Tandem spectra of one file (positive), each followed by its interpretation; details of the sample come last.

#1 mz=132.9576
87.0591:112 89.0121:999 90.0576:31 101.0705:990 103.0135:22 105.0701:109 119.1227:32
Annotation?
Likely inorganic or metal-containing ion. This scan alone may not settle the call. (p = 0.74). tR 839 s.

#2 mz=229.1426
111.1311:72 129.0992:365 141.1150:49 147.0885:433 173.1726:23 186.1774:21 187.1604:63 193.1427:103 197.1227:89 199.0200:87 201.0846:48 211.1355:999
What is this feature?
Ion formula probably C12H21O4+. tR 838 s.

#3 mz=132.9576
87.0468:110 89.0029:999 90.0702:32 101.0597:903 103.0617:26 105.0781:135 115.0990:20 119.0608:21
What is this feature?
Likely inorganic or metal-containing ion. This scan alone may not settle the call. (p = 0.77). tR 842 s.

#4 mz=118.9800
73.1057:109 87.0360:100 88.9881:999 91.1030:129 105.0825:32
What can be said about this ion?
Likely inorganic or metal-containing ion. This scan alone may not settle the call. (p = 0.78). tR 840 s.

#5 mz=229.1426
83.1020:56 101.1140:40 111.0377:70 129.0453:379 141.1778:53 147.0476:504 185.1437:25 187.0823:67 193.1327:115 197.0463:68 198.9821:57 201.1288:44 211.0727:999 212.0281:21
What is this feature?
Ion formula probably C12H21O4+. This scan alone may not settle the call. Much of the strong signal is not assigned to this ion. tR 840 s.

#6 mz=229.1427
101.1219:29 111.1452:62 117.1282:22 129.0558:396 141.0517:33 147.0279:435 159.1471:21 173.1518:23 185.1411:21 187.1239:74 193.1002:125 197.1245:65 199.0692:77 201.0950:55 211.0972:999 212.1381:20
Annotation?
Ion formula probably C12H21O4+. This scan alone may not settle the call. Much of the strong signal is not assigned to this ion. tR 842 s.

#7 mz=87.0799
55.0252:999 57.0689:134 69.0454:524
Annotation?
Ion formula probably C5H11O+. This scan alone may not settle the call. Much of the strong signal is not assigned to this ion. tR 840 s.

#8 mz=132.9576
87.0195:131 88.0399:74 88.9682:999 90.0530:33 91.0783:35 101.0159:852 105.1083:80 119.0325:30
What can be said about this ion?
Likely inorganic or metal-containing ion. This scan alone may not settle the call. (p = 0.77). tR 841 s.

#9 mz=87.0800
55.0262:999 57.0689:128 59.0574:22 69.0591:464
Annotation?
Ion formula C5H11O+; adduct and structure open. This scan alone may not settle the call. Much of the strong signal is not assigned to this ion. tR 841 s.

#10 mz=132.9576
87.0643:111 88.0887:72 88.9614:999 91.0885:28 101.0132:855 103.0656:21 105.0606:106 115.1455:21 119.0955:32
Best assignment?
Likely inorganic or metal-containing ion. This scan alone may not settle the call. (p = 0.74). tR 838 s.

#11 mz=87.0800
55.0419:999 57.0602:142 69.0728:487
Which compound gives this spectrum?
Ion formula probably C5H11O+. This scan alone may not settle the call. Much of the strong signal is not assigned to this ion. tR 839 s.

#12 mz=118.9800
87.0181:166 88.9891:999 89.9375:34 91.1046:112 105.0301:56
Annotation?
Likely inorganic or metal-containing ion. This scan alone may not settle the call. (p = 0.78). tR 841 s.

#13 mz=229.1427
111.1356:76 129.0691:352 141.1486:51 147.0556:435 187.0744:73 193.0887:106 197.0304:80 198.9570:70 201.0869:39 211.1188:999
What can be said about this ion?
Ion formula C12H21O4+; adduct and structure open. This scan alone may not settle the call. Much of the strong signal is not assigned to this ion. tR 841 s.

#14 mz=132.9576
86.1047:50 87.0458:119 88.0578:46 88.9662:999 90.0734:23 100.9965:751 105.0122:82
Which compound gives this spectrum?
Likely inorganic or metal-containing ion. This scan alone may not settle the call. (p = 0.75). tR 843 s.

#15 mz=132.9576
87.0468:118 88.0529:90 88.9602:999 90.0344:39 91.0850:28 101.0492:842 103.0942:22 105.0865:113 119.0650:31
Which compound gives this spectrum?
Likely inorganic or metal-containing ion. This scan alone may not settle the call. (p = 0.74). tR 840 s.

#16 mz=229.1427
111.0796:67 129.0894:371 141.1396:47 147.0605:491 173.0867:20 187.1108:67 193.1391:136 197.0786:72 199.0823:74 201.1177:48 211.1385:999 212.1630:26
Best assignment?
Ion formula probably C12H21O4+. This scan alone may not settle the call. Much of the strong signal is not assigned to this ion. tR 839 s.

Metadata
MS platform: LTQ Orbitrap Velos (Thermo Scientific)
Run type: pooled QC
Data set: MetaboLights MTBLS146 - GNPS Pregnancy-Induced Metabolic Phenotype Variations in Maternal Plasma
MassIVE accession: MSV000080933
